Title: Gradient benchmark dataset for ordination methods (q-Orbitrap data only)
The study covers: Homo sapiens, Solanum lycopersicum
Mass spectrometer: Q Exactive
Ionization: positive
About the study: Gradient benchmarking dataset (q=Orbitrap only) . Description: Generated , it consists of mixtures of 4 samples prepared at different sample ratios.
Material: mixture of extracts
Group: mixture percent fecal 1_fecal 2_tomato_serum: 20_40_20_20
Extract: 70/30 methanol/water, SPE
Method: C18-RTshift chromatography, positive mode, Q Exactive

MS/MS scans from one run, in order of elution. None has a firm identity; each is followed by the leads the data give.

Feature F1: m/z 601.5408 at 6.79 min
top (over 50%): 247.242 [C18H31+], 265.253 [C18H33O+], 283.264 [C18H35O2+] | high (20 to 50%): 71.086 [C5H11+], 81.070 [C6H9+], 83.086 [C6H11+], 85.101 [C6H13+], 93.070 [C7H9+], 95.086 [C7H11+], 97.065 [C6H9O+], 97.101 [C7H13+], 121.101, 135.117, 149.132 [C11H17+], 163.148 [C12H19+], 177.164 [C13H21+] | mid (5 to 20%): 79.054 [C6H7+], 99.117 [C7H15+], 107.086 [C8H11+], 109.101 [C8H13+], 111.081 [C7H11O+], 111.117 [C8H15+], 115.075 [C6H11O2+], 125.096 [C8H13O+], 137.133 [C10H17+], 139.112 [C9H15O+], 153.128 [C10H17O+], 157.122 [C9H17O2+], 167.144 [C11H19O+], 171.138 [C10H19O2+], 191.180 [C14H23+], 195.175 [C13H23O+], 199.168, 209.190 [C14H25O+], 213.186 [C13H25O2+], 227.200 [C14H27O2+]
-> Tentative composition C36H73O6+.

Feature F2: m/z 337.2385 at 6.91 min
top (over 50%): 291.196 [C18H27O3+ (C2H6O lost)] | high (20 to 50%): 319.227 [C20H31O3+ (H2O lost)] | mid (5 to 20%): 79.054 [C6H7+], 81.034 [C5H5O+], 81.070 [C6H9+], 83.086 [C6H11+], 91.054 [C7H7+], 93.070 [C7H9+], 95.086 [C7H11+], 97.101 [C7H13+], 105.070 [C8H9+], 107.086 [C8H11+], 109.101 [C8H13+], 119.086 [C9H11+], 121.101, 125.096 [C8H13O+], 193.122 [C12H17O2+], 223.133 [C13H19O3+], 273.185 [C18H25O2+ (C2H8O2 lost)] | low (up to 5%): 95.049 [C6H7O+], 107.049, 117.070 [C9H9+], 123.080 [C8H11O+], 131.085 [C10H11+], 133.101, 135.081 [C9H11O+], 135.117, 145.101, 147.080, 147.117, 217.144
-> Tentatively the lipid FA 18:4;O2 ethyl ester (C20H32O4, [M+H]+).

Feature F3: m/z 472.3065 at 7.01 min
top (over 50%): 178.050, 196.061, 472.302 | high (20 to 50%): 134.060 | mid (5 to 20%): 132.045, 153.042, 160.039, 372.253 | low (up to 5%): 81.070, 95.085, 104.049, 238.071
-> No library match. Candidate ion formulas, none certain: C28H42NO5+ 0.89. Under C28H42NO5+: fragment formulas: 372.253 C23H34NO3+, 238.071 C11H12NO5+, 196.061 C9H10NO4+, 178.050 C9H8NO3+, 160.039 C9H6NO2+, 134.060 C8H8NO+, 132.045 C8H6NO+, 81.070 C6H9+.

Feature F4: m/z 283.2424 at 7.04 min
top (over 50%): 283.242 [precursor] | high (20 to 50%): 81.070 [C6H9+], 83.086 [C6H11+], 93.070 [C7H9+], 95.086 [C7H11+], 97.101 [C7H13+], 107.086 [C8H11+], 109.101 [C8H13+], 121.101 | mid (5 to 20%): 71.086 [C5H11+], 79.054 [C6H7+], 85.101 [C6H13+], 91.054 [C7H7+], 105.070 [C8H9+], 111.080, 111.117 [C8H15+], 117.070 [C9H9+], 119.086 [C9H11+], 125.096, 131.086 [C10H11+], 135.117, 143.086 [C11H11+], 145.101 [C11H13+], 149.132 [C11H17+], 157.101 [C12H13+], 159.117 [C12H15+], 163.148 [C12H19+], 171.117 [C13H15+], 185.132 [C14H17+ (C7H14 lost)], 199.148 [C15H19+ (C6H12 lost)], 208.883, 213.164 [C16H21+ (C5H10 lost)], 231.900, 242.248, 247.242, 265.253
-> Tentative composition C21H31+.

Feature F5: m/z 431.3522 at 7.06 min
top (over 50%): 151.076 [C9H11O2+] | high (20 to 50%): 191.107 [C12H15O2+], 299.237 [C21H31O+], 395.295, 413.305 | mid (5 to 20%): 81.070 [C6H9+], 93.070 [C7H9+], 95.086 [C7H11+], 105.070 [C8H9+], 107.085 [C8H11+], 109.065 [C7H9O+], 109.101 [C8H13+], 119.086 [C9H11+], 120.081, 121.065 [C8H9O+], 121.101, 123.080 [C8H11O+], 125.096 [C8H13O+], 131.086 [C10H11+], 133.101, 135.117, 143.086 [C11H11+], 145.101 [C11H13+], 147.117 [C11H15+], 159.117 [C12H15+], 161.132 [C12H17+], 166.087, 171.117 [C13H15+], 173.133 [C13H17+], 177.091 [C11H13O2+], 183.138 [C11H19O2+], 187.148 [C14H19+], 205.123 [C13H17O2+], 269.189, 281.225 | low (up to 5%): 123.117 [C9H15+]
-> Tentative composition C28H47O3+.

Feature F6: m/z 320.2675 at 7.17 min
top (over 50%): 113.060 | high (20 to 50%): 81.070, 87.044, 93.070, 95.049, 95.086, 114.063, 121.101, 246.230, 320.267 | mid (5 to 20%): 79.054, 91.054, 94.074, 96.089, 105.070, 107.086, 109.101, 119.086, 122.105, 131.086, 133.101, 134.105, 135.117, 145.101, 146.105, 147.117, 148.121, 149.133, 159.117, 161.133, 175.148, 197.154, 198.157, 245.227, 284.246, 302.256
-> Tentative composition C21H35O2+. What was isolated is the M+1 isotope of that ion.

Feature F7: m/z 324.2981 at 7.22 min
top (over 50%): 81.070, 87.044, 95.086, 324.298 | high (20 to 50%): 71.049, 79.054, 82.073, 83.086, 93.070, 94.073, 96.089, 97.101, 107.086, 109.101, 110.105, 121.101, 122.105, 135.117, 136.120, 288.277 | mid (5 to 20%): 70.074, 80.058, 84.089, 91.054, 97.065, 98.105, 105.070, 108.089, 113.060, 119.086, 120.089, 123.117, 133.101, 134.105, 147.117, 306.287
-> Ion formula C21H39O2+; adduct and structure open. What was isolated is the M+1 isotope of that ion.

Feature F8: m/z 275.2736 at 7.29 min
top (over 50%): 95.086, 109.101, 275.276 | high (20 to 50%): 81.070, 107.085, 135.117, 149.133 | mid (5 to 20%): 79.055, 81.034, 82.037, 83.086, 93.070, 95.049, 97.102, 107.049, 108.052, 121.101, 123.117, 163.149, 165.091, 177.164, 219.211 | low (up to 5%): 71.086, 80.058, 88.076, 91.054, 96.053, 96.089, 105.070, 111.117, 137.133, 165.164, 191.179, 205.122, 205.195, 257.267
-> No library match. Candidate ion formulas, none certain: C20H35+ 0.80. Under C20H35+: fragments: 219.211 C16H27+, 205.195 C15H25+, 191.179 C14H23+, 177.164 C13H21+, 165.164 C12H21+, 163.149 C12H19+, 149.133 C11H17+, 137.133 C10H17+, 123.117 C9H15+, 111.117 C8H15+, 109.101 C8H13+, 107.085 C8H11+, 105.070 C8H9+, 97.102 C7H13+, 95.086 C7H11+, 93.070 C7H9+, 91.054 C7H7+, 83.086 C6H11+, 81.070 C6H9+, 79.055 C6H7+, 71.086 C5H11+.

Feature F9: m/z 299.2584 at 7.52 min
top (over 50%): 81.070 [C6H9+], 83.086 [C6H11+], 95.086 [C7H11+], 109.101 [C8H13+], 299.259 [precursor] | high (20 to 50%): 71.086 [C5H11+], 97.101 [C7H13+], 123.117 [C9H15+], 239.237 [C16H31O+ (C2H4O2 lost)] | mid (5 to 20%): 79.054 [C6H7+], 81.034 [C5H5O+], 85.101 [C6H13+], 91.054 [C7H7+], 93.070 [C7H9+], 95.049 [C6H7O+], 105.070 [C8H9+], 107.085 [C8H11+], 111.117 [C8H15+], 119.085 [C9H11+], 121.101, 125.133 [C9H17+], 131.086 [C10H11+], 133.101, 135.117, 137.133 [C10H17+], 139.148 [C10H19+], 141.128 [C9H17O+], 145.101 [C11H13+], 147.117 [C11H15+], 165.091, 165.164 [C12H21+], 175.150, 221.226 [C16H29+ (C2H6O3 lost)], 243.233 [C15H31O2+ (C3H4O lost)], 245.226 [C18H29+ (3 H2O lost)], 263.237 [C18H31O+ (2 H2O lost)]
-> Tentatively the lipid MG 15:0 (C18H36O4, [M+H-H2O]+).

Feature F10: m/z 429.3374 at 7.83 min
top (over 50%): 85.029 [C4H5O2+] | high (20 to 50%): 167.070 [C9H11O3+] | mid (5 to 20%): 81.070 [C6H9+], 83.086 [C6H11+], 86.032, 95.086 [C7H11+], 151.076 [C9H11O2+], 165.091 [C10H13O2+] | low (up to 5%): 71.086, 97.101, 149.096, 207.101, 370.304
-> Tentative composition C28H45O3+. This spectrum alone may not be enough to confirm it.

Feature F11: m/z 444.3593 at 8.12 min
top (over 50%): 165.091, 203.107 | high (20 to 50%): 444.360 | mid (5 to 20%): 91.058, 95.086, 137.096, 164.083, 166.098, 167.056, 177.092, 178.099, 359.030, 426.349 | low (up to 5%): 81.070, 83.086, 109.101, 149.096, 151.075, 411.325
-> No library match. Candidate ion formulas, none certain: C27H46N3O2+ 0.89. If right, neutral C27H45N3O2, [M+H]+. Under C27H46N3O2+: peaks explained: 426.349 C27H44N3O+, 203.107 C13H15O2+, 177.092 C11H13O2+, 166.098 C8H12N3O+, 165.091 C10H13O2+, 137.096 C9H13O+, 109.101 C8H13+, 95.086 C7H11+, 83.086 C6H11+, 81.070 C6H9+. Precursor loses H2O to 426.349.

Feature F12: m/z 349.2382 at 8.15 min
top (over 50%): 81.070 [C6H9+], 95.086 [C7H11+], 123.081 [C8H11O+], 179.143 [C12H19O+] | high (20 to 50%): 93.070 [C7H9+], 98.975, 105.070 [C8H9+], 107.086 [C8H11+], 109.101 [C8H13+], 119.086 [C9H11+], 121.101, 123.117 [C9H15+], 131.086 [C10H11+], 133.101, 135.117, 145.101 [C11H13+], 243.211 [C18H27+], 289.215, 293.213, 307.227 [C19H31O3+ (C2H2O lost)] | mid (5 to 20%): 79.055 [C6H7+], 83.086 [C6H11+], 91.054 [C7H7+], 97.101 [C7H13+], 109.065 [C7H9O+], 116.986, 147.117 [C11H15+], 149.133 [C11H17+], 159.117 [C12H15+], 161.132 [C12H17+], 173.133 [C13H17+], 191.180 [C14H23+], 205.196 [C15H25+], 215.180 [C16H23+], 271.205, 307.196
-> Ion formula C21H33O4+; adduct and structure open. This scan alone may not settle the call.

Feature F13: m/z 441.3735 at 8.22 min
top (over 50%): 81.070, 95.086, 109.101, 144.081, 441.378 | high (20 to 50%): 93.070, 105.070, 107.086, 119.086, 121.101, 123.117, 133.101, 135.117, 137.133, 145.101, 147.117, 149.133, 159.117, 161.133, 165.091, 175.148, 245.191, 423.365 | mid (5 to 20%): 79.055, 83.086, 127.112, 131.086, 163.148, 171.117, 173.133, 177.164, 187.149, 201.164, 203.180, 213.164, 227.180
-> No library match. Formula: undetermined. By mass alone: 173.133 C13H17+, 171.117 C13H15+, 165.091 C10H13O2+, 163.148 C12H19+, 161.133 C12H17+, 159.117 C12H15+, 149.133 C11H17+, 147.117 C11H15+, 145.101 C11H13+, 144.081 C10H10N+, 137.133 C10H17+, 131.086 C10H11+, 127.112 C8H15O+, 123.117 C9H15+, 119.086 C9H11+, 109.101 C8H13+, 107.086 C8H11+, 105.070 C8H9+, 95.086 C7H11+, 93.070 C7H9+, 83.086 C6H11+, 81.070 C6H9+, 79.055 C6H7+.

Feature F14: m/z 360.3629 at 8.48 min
top (over 50%): 91.054 [C7H7+], 360.363 [precursor] | high (20 to 50%): 119.086 [C9H11+], 268.300 [C18H38N+ (C7H8 lost)] | mid (5 to 20%): 79.055 [C6H7+], 81.034, 81.070 [C6H9+], 85.029, 93.070 [C7H9+], 95.049, 95.086 [C7H11+], 105.070 [C8H9+], 107.086 [C8H11+], 109.101 [C8H13+], 121.101, 131.085 [C10H11+], 133.101, 135.117, 147.117 [C11H15+], 185.132, 219.211 [C16H27+], 245.227 [C18H29+], 283.243, 301.253 | low (up to 5%): 83.086 [C6H11+], 117.070 [C9H9+], 123.117 [C9H15+], 129.070, 143.085, 145.101 [C11H13+], 157.102, 159.117 [C12H15+], 161.133 [C12H17+], 165.128, 171.117, 173.133
-> Likely Cetalkonium, CCCCCCCCCCCCCCCC[N+](C)(C)Cc1ccccc1 or a close isomer (C25H46N, [M]+). Likely class: Benzene and substituted derivatives.
Possible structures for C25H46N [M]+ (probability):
- Cetalkonium, CCCCCCCCCCCCCCCC[N+](C)(C)Cc1ccccc1 (82%)
- benzyl-diethyl-tetradecylazanium, CCCCCCCCCCCCCC[N+](CC)(CC)Cc1ccccc1 (5%)
- something else (13%)

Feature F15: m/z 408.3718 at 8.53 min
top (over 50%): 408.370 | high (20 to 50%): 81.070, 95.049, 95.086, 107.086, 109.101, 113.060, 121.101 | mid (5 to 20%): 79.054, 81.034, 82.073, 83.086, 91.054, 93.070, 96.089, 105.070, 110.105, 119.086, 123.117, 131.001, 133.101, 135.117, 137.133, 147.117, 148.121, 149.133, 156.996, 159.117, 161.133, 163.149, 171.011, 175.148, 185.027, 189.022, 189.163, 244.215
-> Ion formula C30H47+; adduct and structure open. What was isolated is the M+1 isotope of that ion.

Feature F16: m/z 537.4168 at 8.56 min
top (over 50%): 79.055 [C6H7+], 81.070 [C6H9+], 91.054 [C7H7+], 93.070 [C7H9+], 95.086 [C7H11+], 147.117 [C11H15+], 313.274 [C19H37O3+], 519.404 [C32H55O5+ (H2O lost)] | high (20 to 50%): 71.086 [C5H11+], 83.086 [C6H11+], 105.070 [C8H9+], 107.086 [C8H11+], 109.101 [C8H13+], 119.086 [C9H11+], 171.117 [C13H15+], 207.139 [C13H19O2+], 281.175 [C16H25O4+], 282.279 | mid (5 to 20%): 81.034 [C5H5O+], 83.049 [C5H7O+], 85.101 [C6H13+], 95.049 [C6H7O+], 97.101 [C7H13+], 109.065 [C7H9O+], 117.070 [C9H9+], 123.117 [C9H15+], 126.090, 129.070 [C10H9+], 133.101, 143.086 [C11H11+], 145.101 [C11H13+], 161.096 [C11H13O+], 161.133 [C12H17+], 189.128 [C13H17O+], 281.298, 413.761
-> Tentative composition C32H57O6+.
